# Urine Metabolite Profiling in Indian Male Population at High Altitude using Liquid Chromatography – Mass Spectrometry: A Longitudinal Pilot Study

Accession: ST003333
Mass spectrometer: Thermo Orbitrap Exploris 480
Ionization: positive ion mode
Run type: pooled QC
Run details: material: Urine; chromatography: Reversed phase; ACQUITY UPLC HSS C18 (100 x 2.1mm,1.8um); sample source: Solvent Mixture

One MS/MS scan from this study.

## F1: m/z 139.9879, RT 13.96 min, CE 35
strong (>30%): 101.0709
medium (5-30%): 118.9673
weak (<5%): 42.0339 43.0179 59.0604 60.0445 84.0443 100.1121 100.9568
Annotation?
Likely inorganic or metal-containing ion. This scan alone may not settle the call.
